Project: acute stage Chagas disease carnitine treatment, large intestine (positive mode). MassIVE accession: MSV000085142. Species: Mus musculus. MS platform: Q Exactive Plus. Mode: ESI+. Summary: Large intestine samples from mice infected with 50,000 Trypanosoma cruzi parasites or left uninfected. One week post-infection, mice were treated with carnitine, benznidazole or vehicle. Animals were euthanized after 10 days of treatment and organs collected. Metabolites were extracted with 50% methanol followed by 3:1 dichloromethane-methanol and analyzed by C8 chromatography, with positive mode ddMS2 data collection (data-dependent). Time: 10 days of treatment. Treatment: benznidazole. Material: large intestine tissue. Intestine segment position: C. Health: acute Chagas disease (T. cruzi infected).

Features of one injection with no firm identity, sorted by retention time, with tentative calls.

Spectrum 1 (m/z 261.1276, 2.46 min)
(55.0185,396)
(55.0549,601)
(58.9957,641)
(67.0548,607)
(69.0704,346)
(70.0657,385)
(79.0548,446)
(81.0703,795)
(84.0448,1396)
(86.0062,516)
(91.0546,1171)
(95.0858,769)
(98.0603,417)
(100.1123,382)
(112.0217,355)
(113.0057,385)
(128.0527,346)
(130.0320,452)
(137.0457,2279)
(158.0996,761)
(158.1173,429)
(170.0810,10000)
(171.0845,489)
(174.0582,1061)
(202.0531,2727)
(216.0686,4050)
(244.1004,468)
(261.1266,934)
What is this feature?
Candidate ion formulas, none certain: C11H21N2O3S+ 0.72. The first would be C11H20N2O3S as [M+H]+. If C11H21N2O3S+: main product ions: 244.1004 C11H18NO3S+, 216.0686 C9H14NO3S+, 202.0531 C8H12NO3S+, 174.0582 C7H12NO2S+, 170.0810 C8H12NO3+, 158.1173 C8H16NO2+, 158.0996 C8H16NS+, 130.0320 C5H8NOS+, 98.0603 C5H8NO+, 95.0858 C7H11+, 91.0546 C7H7+, 86.0062 C3H4NS+, 84.0448 C4H6NO+, 81.0703 C6H9+, 79.0548 C6H7+, 67.0548 C5H7+, 58.9957 C2H3S+, 55.0549 C4H7+. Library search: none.

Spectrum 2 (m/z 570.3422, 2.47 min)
(55.0550,343)
(56.0502,715) C3H6N+
(60.0451,266)
(60.0814,1687) C3H10N+
(67.0548,375)
(69.0704,295)
(70.0657,4172) C4H8N+
(71.0735,557)
(72.0813,1127) C4H10N+
(84.0449,955) C4H6NO+
(84.0812,3521) C5H10N+
(86.0968,7075) C5H12N+
(87.1000,350)
(98.9845,380)
(102.0551,467) C4H8NO2+
(104.1072,8965) C5H14NO+
(105.1105,390)
(110.0715,1198)
(120.0808,628) C8H10N+
(124.9998,2861) C2H6O4P+
(129.1022,2043)
(184.0732,10000) C5H15NO4P+
(185.0770,543)
(412.2090,813) C17H35NO8P+ (loss of C9H18O2)
(452.2402,609) C20H39NO8P+ (loss of C6H14O2)
(534.3189,679) C26H49NO8P+ (loss of 2 H2O)
(552.3306,990) C26H51NO9P+ (loss of H2O)
(570.3395,1077) C26H53NO10P+ (precursor)
Best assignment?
A weak lead: LPC 18:1;O3, C26H52NO10P, [M+H]+.

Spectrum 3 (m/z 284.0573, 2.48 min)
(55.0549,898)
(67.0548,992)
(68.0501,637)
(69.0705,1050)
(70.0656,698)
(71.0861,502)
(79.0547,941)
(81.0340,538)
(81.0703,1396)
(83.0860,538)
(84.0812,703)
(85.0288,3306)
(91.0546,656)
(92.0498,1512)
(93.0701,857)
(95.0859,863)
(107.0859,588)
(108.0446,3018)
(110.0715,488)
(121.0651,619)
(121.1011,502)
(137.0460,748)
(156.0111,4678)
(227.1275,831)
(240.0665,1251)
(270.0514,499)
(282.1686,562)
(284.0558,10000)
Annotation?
Small ions: 121.1011 C9H13+, 121.0651 C8H9O+, 107.0859 C8H11+, 95.0859 C7H11+, 93.0701 C7H9+, 92.0498 C6H6N+, 91.0546 C7H7+, 85.0288 C4H5O2+, 84.0812 C5H10N+, 83.0860 C6H11+, 81.0703 C6H9+, 81.0340 C5H5O+, 79.0547 C6H7+, 71.0861 C5H11+, 70.0656 C4H8N+, 69.0705 C5H9+, 68.0501 C4H6N+, 67.0548 C5H7+, 55.0549 C4H7+. Possible markers: 84.0812 (lysine or pipecolate immonium). Candidate ion formulas, none certain: C10H13F3NO3S+ 0.28. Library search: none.

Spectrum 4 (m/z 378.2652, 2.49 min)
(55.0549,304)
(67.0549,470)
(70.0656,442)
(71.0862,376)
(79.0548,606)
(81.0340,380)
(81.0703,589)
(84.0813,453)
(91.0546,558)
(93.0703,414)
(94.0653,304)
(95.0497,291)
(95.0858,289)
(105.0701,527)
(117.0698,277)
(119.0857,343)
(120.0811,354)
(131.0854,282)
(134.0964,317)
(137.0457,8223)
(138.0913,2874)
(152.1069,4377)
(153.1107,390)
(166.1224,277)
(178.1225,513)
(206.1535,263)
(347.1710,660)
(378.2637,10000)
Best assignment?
Small ions: 105.0701 C8H9+, 93.0703 C7H9+, 91.0546 C7H7+, 84.0813 C5H10N+, 81.0703 C6H9+, 79.0548 C6H7+, 70.0656 C4H8N+, 67.0549 C5H7+. No formula scored well. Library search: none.

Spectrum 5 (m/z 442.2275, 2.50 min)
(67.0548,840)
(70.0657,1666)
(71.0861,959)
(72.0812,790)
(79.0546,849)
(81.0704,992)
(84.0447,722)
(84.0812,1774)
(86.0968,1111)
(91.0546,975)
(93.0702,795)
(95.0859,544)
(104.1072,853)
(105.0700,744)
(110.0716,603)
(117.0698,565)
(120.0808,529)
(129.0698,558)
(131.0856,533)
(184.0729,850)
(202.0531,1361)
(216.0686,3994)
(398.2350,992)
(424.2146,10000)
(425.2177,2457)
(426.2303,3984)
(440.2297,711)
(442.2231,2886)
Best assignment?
Small ions: 131.0856 C10H11+, 129.0698 C10H9+, 120.0808 C8H10N+, 117.0698 C9H9+, 110.0716 C5H8N3+, 105.0700 C8H9+, 104.1072 C5H14NO+, 95.0859 C7H11+, 93.0702 C7H9+, 91.0546 C7H7+, 86.0968 C5H12N+, 84.0812 C5H10N+, 84.0447 C4H6NO+, 81.0704 C6H9+, 79.0546 C6H7+, 72.0812 C4H10N+, 71.0861 C5H11+, 70.0657 C4H8N+, 67.0548 C5H7+. Possible markers: 84.0812 (lysine or pipecolate immonium), 70.0657 (proline immonium). Candidate ion formulas, none certain: C22H36NO6S+ 0.18. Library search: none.

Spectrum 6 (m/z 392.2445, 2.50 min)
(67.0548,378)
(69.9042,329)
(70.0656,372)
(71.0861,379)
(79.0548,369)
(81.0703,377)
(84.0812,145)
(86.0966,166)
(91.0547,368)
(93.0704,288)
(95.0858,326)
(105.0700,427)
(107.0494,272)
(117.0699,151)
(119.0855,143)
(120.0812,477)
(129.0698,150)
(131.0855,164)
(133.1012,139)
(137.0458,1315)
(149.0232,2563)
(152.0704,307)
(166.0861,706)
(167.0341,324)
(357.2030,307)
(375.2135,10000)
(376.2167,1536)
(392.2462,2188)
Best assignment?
Best ion formula, uncertain: C22H34NO5+.

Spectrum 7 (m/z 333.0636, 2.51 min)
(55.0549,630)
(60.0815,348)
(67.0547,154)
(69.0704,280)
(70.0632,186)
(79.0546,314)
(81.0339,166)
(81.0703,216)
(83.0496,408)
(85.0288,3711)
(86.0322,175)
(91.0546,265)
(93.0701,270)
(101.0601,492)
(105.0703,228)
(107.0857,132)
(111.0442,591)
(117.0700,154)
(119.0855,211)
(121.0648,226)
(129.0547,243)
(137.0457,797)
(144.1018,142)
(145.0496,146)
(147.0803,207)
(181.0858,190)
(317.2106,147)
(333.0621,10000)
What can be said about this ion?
Small ions: 119.0855 C9H11+, 105.0703 C8H9+, 101.0601 C5H9O2+, 93.0701 C7H9+, 91.0546 C7H7+, 85.0288 C4H5O2+, 83.0496 C5H7O+, 81.0703 C6H9+, 79.0546 C6H7+, 69.0704 C5H9+, 60.0815 C3H10N+, 55.0549 C4H7+. Possible markers: 85.0288 (the acylcarnitine marker). Candidate ion formulas, none certain: C16H14ClN2O4+ 0.09. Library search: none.

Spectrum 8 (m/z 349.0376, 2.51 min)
(55.0550,963) C4H7+
(67.0548,1837) C5H7+
(69.0704,712) C5H9+
(70.0657,876) C4H8N+
(79.0547,1447) C6H7+
(81.0340,600) C5H5O+
(81.0704,1522) C6H9+
(83.0496,679) C5H7O+
(84.0448,545) C4H6NO+
(91.0546,1310) C7H7+
(93.0702,1697) C7H9+
(95.0859,1133) C7H11+
(97.0650,579) C6H9O+
(105.0701,1135) C8H9+
(107.0495,660) C7H7O+
(107.0857,572) C8H11+
(109.1013,793) C8H13+
(117.0701,728) C9H9+
(119.0856,831) C9H11+
(121.0649,730) C8H9O+
(131.0856,635) C10H11+
(137.0457,10000) C5H5N4O+
(137.0957,608) C9H13O+
(153.0408,1398) C5H5N4O2+ (loss of C7H9KO2S)
(317.1597,643)
(332.2204,611)
(347.1600,926)
(349.0365,1306) C12H14KN4O4S+ (precursor)
Best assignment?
Likely Sulfadimethoxine, COc1cc(NS(=O)(=O)c2ccc(N)cc2)nc(OC)n1 (C12H14N4O4S, [M+K]+). A better scan would help confirm this.
Candidates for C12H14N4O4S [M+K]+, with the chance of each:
Sulfadimethoxine, COc1cc(NS(=O)(=O)c2ccc(N)cc2)nc(OC)n1 0.77
none of these 0.23

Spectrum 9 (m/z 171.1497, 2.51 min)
(55.0549,5710) C4H7+ (loss of C5H12N2O)
(67.0548,2327) C5H7+ (loss of C4H12N2O)
(69.0704,2492) C5H9+ (loss of C4H10N2O)
(70.0657,1740) C4H8N+ (loss of C5H11NO)
(72.0449,9737) C3H6NO+ (loss of C6H13N)
(81.0703,1591) C6H9+ (loss of C3H10N2O)
(83.0859,5672) C6H11+ (loss of C3H8N2O)
(84.0448,6945) C4H6NO+ (loss of C5H13N)
(86.0968,2122) C5H12N+ (loss of C4H7NO)
(88.9530,1429)
(89.0713,8634) C3H9N2O+ (loss of C6H10)
(91.0545,1266) C7H7+ (loss of C2H12N2O)
(92.0498,1940) C6H6N+ (loss of C3H13NO)
(93.0576,2792) C6H7N+•
(93.0701,1321) C7H9+ (loss of C2H10N2O)
(95.0858,2065) C7H11+ (loss of C2H8N2O)
(109.1015,1503) C8H13+ (loss of CH6N2O)
(111.0441,3184)
(111.0806,1199) C7H11O+ (loss of C2H8N2)
(117.0699,2021)
(126.0912,1337) C7H12NO+ (loss of C2H7N)
(128.9507,1813)
(129.0700,1817)
(130.0498,4432)
(131.0853,1469)
(143.0854,1403)
(153.0912,1253)
(171.1489,10000) C9H19N2O+ (precursor)
Annotation?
Best ion formula, uncertain: C9H19N2O+.

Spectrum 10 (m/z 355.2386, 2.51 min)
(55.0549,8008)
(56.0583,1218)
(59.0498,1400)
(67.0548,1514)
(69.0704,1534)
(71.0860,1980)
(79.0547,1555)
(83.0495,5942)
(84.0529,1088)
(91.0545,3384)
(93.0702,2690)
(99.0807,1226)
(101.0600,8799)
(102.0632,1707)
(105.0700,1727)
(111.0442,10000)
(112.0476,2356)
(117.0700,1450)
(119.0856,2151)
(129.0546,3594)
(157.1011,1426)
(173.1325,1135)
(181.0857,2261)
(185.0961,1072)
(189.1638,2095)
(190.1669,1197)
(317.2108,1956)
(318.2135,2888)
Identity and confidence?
Small ions: 173.1325 C13H17+, 157.1011 C12H13+, 119.0856 C9H11+, 117.0700 C9H9+, 105.0700 C8H9+, 101.0600 C5H9O2+, 99.0807 C6H11O+, 93.0702 C7H9+, 91.0545 C7H7+, 83.0495 C5H7O+, 79.0547 C6H7+, 71.0860 C5H11+, 69.0704 C5H9+, 67.0548 C5H7+, 59.0498 C3H7O+, 55.0549 C4H7+. Possible markers: 91.0545 (benzyl or tropylium). Candidate ion formulas, none certain: C22H31N2O2+ 0.26. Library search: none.

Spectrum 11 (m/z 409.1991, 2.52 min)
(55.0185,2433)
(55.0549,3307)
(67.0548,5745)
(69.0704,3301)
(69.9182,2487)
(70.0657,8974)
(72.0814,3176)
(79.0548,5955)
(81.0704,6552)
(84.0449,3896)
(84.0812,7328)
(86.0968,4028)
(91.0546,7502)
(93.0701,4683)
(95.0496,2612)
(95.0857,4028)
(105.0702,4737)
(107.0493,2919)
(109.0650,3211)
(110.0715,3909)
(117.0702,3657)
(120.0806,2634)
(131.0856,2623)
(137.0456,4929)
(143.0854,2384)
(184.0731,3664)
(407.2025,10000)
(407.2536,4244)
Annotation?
Small ions: 143.0854 C11H11+, 131.0856 C10H11+, 120.0806 C8H10N+, 117.0702 C9H9+, 110.0715 C5H8N3+, 105.0702 C8H9+, 95.0857 C7H11+, 95.0496 C6H7O+, 93.0701 C7H9+, 91.0546 C7H7+, 86.0968 C5H12N+, 84.0812 C5H10N+, 84.0449 C4H6NO+, 81.0704 C6H9+, 79.0548 C6H7+, 72.0814 C4H10N+, 70.0657 C4H8N+, 69.0704 C5H9+, 67.0548 C5H7+, 55.0549 C4H7+, 55.0185 C3H3O+. Possible markers: 120.0806 (phenylalanine immonium), 110.0715 (histidine immonium), 91.0546 (benzyl or tropylium). No formula scored well. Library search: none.

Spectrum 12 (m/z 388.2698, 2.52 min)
(55.0550,5483) C4H7+
(67.0548,4800) C5H7+
(69.0705,3364) C5H9+
(70.0657,4910)
(79.0547,5781) C6H7+
(81.0340,2754) C5H5O+
(81.0704,5786) C6H9+
(83.0496,4143) C5H7O+
(84.0812,3711)
(86.0969,3550)
(91.0546,6250) C7H7+
(93.0702,4885) C7H9+
(95.0495,2347) C6H7O+
(95.0858,3801) C7H11+
(101.0600,5098) C5H9O2+
(105.0701,4561) C8H9+
(107.0493,3025) C7H7O+
(107.0857,2230) C8H11+
(109.0649,3047) C7H9O+
(110.0716,2131)
(111.0442,5566) C6H7O2+
(117.0699,2769) C9H9+
(119.0855,3386) C9H11+
(129.0698,2410) C10H9+
(131.0853,2549) C10H11+
(137.0457,10000) C4H9O5+
(317.2105,3777) C20H29O3+ (loss of H9NO3)
(353.2319,3350) C20H33O5+ (loss of H2O + NH3)
Annotation?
Best ion formula, uncertain: C20H38NO6+.

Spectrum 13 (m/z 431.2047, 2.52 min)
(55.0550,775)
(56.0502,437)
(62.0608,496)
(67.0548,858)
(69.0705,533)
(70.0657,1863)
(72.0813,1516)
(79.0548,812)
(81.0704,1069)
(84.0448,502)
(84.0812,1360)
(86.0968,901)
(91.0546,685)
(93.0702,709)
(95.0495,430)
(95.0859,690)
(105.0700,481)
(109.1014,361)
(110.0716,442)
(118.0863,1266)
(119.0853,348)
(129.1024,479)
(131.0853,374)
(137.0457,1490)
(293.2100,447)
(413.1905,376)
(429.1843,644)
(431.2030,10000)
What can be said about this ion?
Small ions: 131.0853 C10H11+, 119.0853 C9H11+, 118.0863 C5H12NO2+, 110.0716 C5H8N3+, 109.1014 C8H13+, 105.0700 C8H9+, 95.0859 C7H11+, 95.0495 C6H7O+, 93.0702 C7H9+, 91.0546 C7H7+, 86.0968 C5H12N+, 84.0812 C5H10N+, 84.0448 C4H6NO+, 81.0704 C6H9+, 79.0548 C6H7+, 72.0813 C4H10N+, 70.0657 C4H8N+, 69.0705 C5H9+, 67.0548 C5H7+, 62.0608 C2H8NO+, 56.0502 C3H6N+, 55.0550 C4H7+. Possible markers: 110.0716 (histidine immonium), 91.0546 (benzyl or tropylium), 86.0968 (leucine or isoleucine immonium). Candidate ion formulas, none certain: C20H27N6O5+ 0.31. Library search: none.

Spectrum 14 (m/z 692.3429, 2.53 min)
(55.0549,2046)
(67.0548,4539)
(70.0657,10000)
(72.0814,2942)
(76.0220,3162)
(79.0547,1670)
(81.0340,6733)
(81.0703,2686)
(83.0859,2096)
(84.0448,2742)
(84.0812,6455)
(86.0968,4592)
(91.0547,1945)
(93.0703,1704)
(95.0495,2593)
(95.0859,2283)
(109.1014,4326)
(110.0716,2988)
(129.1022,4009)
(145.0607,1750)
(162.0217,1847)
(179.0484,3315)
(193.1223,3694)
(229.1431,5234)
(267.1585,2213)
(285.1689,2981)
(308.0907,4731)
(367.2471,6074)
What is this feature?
Small ions: 145.0607 C5H9N2O3+, 110.0716 C5H8N3+, 109.1014 C8H13+, 95.0859 C7H11+, 95.0495 C6H7O+, 93.0703 C7H9+, 91.0547 C7H7+, 86.0968 C5H12N+, 84.0812 C5H10N+, 84.0448 C4H6NO+, 83.0859 C6H11+, 81.0703 C6H9+, 81.0340 C5H5O+, 79.0547 C6H7+, 72.0814 C4H10N+, 70.0657 C4H8N+, 67.0548 C5H7+, 55.0549 C4H7+. Possible markers: 110.0716 (histidine immonium), 91.0547 (benzyl or tropylium), 86.0968 (leucine or isoleucine immonium). No formula scored well. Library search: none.

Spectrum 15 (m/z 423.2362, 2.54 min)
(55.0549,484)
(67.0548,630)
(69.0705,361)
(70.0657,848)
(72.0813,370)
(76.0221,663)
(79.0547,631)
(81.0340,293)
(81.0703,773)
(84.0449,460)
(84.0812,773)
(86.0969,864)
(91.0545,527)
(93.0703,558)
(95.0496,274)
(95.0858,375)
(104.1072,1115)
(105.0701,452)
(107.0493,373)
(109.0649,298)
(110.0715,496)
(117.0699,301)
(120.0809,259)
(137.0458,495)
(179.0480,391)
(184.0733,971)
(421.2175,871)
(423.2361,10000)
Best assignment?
Small ions: 120.0809 C8H10N+, 117.0699 C9H9+, 110.0715 C5H8N3+, 105.0701 C8H9+, 104.1072 C5H14NO+, 95.0858 C7H11+, 95.0496 C6H7O+, 93.0703 C7H9+, 91.0545 C7H7+, 86.0969 C5H12N+, 84.0812 C5H10N+, 84.0449 C4H6NO+, 81.0703 C6H9+, 81.0340 C5H5O+, 79.0547 C6H7+, 72.0813 C4H10N+, 70.0657 C4H8N+, 69.0705 C5H9+, 67.0548 C5H7+, 55.0549 C4H7+. Possible markers: 120.0809 (phenylalanine immonium), 110.0715 (histidine immonium), 104.1072 (choline). No formula scored well. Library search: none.

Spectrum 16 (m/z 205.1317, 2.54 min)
(60.0450,688) C2H6NO+ (loss of C8H12NNa)
(72.0812,226)
(79.0547,268) C6H7+ (loss of C4H11N2NaO)
(81.0704,302) C6H9+ (loss of C4H9N2NaO)
(84.0449,351) C4H6NO+ (loss of C6H12NNa)
(84.0813,273) C5H10N+ (loss of C5H8NNaO)
(85.0288,2369)
(91.0545,963) C7H7+ (loss of C3H11N2NaO)
(93.0699,539) C7H9+ (loss of C3H9N2NaO)
(95.0860,322) C7H11+ (loss of C3H7N2NaO)
(96.9231,181)
(105.0702,611) C8H9+ (loss of C2H9N2NaO)
(117.0699,287) C9H9+ (loss of CH9N2NaO)
(119.0495,153)
(119.0855,295) C9H11+ (loss of CH7N2NaO)
(126.0553,507)
(131.0856,310) C10H11+ (loss of H7N2NaO)
(138.0550,228)
(145.0498,174)
(145.1012,564)
(146.0607,163)
(146.0967,145)
(147.0805,701)
(147.1163,146)
(161.0952,145)
(165.0538,189)
(178.1200,5747) C9H17NNaO+ (loss of HCN)
(205.1311,10000) C10H18N2NaO+ (precursor)
Which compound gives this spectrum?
The ion is C10H18N2NaO+. A better scan would help confirm this.

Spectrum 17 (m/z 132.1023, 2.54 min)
(61.0112,105)
(69.0704,486) C5H9+ (loss of CH5NO2)
(84.0448,1621) C4H6NO+ (loss of C2H8O)
(84.0812,375)
(85.0481,471)
(86.0604,155)
(86.0968,10000) C5H12N+ (loss of CH2O2)
(87.0266,174)
(87.1000,640)
(90.0553,1494) C3H8NO2+ (loss of C3H6)
(91.0543,242)
(105.0702,311)
(130.0497,136)
(132.1016,264) C6H14NO2+ (precursor)
Annotation?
Tentatively Leucine, CC(C)CC(N)C(=O)O or a related isomer (C6H13NO2, [M+H]+). Class: Carboxylic acids and derivatives.
Candidates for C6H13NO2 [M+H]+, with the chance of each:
Leucine, CC(C)CC(N)C(=O)O 0.65
Isoleucine, CCC(C)C(N)C(=O)O 0.05
none of these 0.30

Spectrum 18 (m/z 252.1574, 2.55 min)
(55.0549,725) C4H7+ (loss of C8H16NNaO3)
(57.0341,280) C3H5O+ (loss of C9H18NNaO2)
(57.0704,350) C4H9+ (loss of C8H14NNaO3)
(67.0548,1079) C5H7+ (loss of C7H16NNaO3)
(69.0705,542) C5H9+ (loss of C7H14NNaO3)
(79.0547,969) C6H7+ (loss of C6H16NNaO3)
(81.0340,429) C5H5O+ (loss of C7H18NNaO2)
(81.0703,1840) C6H9+ (loss of C6H14NNaO3)
(83.0495,457) C5H7O+ (loss of C7H16NNaO2)
(83.0859,415) C6H11+ (loss of C6H12NNaO3)
(91.0547,663) C7H7+ (loss of C5H16NNaO3)
(93.0702,817) C7H9+ (loss of C5H14NNaO3)
(95.0493,633) C6H7O+ (loss of C6H16NNaO2)
(95.0858,833) C7H11+ (loss of C5H12NNaO3)
(105.0703,704) C8H9+ (loss of C4H14NNaO3)
(107.0492,362) C7H7O+ (loss of C5H16NNaO2)
(107.0857,457) C8H11+ (loss of C4H12NNaO3)
(109.0649,675) C7H9O+ (loss of C5H14NNaO2)
(109.1015,386) C8H13+ (loss of C4H10NNaO3)
(117.0701,403) C9H9+ (loss of C3H14NNaO3)
(119.0859,434) C9H11+ (loss of C3H12NNaO3)
(129.0698,283) C10H9+ (loss of C2H14NNaO3)
(131.0854,509) C10H11+ (loss of C2H12NNaO3)
(136.0617,411)
(145.1010,298) C11H13+ (loss of CH10NNaO3)
(155.0850,305)
(209.2002,466)
(252.1566,10000) C12H23NNaO3+ (precursor)
Best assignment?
Best ion formula, uncertain: C12H23NNaO3+. This ion alone may not settle the call.

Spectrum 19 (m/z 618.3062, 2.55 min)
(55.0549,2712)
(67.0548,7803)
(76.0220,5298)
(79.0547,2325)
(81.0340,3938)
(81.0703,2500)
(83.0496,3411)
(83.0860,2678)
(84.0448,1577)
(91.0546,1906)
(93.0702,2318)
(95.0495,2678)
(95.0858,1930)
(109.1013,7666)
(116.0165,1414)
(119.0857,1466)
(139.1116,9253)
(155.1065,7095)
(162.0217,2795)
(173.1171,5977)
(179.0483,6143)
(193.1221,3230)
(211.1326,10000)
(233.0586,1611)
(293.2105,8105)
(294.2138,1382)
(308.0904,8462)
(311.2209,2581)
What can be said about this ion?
Small ions: 119.0857 C9H11+, 109.1013 C8H13+, 95.0858 C7H11+, 95.0495 C6H7O+, 93.0702 C7H9+, 91.0546 C7H7+, 84.0448 C4H6NO+, 83.0860 C6H11+, 83.0496 C5H7O+, 81.0703 C6H9+, 81.0340 C5H5O+, 79.0547 C6H7+, 67.0548 C5H7+, 55.0549 C4H7+. Possible markers: 91.0546 (benzyl or tropylium), 84.0448 (glutamate or glutamine fragment). No formula scored well. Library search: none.
